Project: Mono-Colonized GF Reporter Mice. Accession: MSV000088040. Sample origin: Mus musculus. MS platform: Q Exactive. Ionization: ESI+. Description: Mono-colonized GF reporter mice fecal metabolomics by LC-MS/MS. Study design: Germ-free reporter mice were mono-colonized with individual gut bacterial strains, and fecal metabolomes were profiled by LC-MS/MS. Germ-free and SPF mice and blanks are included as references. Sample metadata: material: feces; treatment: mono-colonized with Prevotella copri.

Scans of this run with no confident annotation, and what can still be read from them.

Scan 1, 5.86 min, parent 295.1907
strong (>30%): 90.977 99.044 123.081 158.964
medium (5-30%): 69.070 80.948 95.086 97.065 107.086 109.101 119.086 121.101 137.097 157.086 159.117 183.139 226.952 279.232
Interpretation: Tentative composition C17H27O4+. Much of the strong signal is not assigned to this ion.

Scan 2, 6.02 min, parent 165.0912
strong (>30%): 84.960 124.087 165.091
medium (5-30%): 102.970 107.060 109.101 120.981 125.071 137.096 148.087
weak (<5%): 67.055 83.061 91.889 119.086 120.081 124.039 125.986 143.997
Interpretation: Ion C10H13O2+, likely [M+H]+ of C10H12O2; structure open.

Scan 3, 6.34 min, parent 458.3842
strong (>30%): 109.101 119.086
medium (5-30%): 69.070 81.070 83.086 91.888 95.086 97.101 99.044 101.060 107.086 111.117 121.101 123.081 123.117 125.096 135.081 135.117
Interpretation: Ion C26H52NO5+, likely [M+NH4]+ of C26H48O5; structure open.
Peak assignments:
- 135.117 C10H15+
- 135.081 C9H11O+
- 125.096 C8H13O+
- 123.117 C9H15+
- 119.086 C9H11+
- 111.117 C8H15+
- 109.101 C8H13+
- 107.086 C8H11+
- 101.060 C5H9O2+
- 99.044 C5H7O2+
- 97.101 C7H13+
- 95.086 C7H11+
- 83.086 C6H11+
- 81.070 C6H9+
- 69.070 C5H9+

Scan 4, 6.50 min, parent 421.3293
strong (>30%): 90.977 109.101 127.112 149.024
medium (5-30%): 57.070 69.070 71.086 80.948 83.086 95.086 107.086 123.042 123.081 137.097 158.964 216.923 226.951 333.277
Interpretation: Low-mass fragments fit 137.097 C9H13O+, 127.112 C8H15O+, 109.101 C8H13+, 107.086 C8H11+, 95.086 C7H11+, 83.086 C6H11+, 71.086 C5H11+, 69.070 C5H9+, 57.070 C4H9+. No confident formula. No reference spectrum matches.

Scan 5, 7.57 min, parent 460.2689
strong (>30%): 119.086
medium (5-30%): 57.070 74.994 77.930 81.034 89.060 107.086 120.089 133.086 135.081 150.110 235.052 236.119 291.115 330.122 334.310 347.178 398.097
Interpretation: Low-mass fragments fit 135.081 C9H11O+, 133.086 C6H13O3+, 119.086 C9H11+, 107.086 C8H11+, 89.060 C4H9O2+, 81.034 C5H5O+, 57.070 C4H9+. No confident formula. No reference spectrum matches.

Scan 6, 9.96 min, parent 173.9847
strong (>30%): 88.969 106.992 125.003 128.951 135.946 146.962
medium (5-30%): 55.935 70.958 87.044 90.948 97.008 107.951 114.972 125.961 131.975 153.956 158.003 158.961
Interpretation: Reads as inorganic or metal-containing ion.
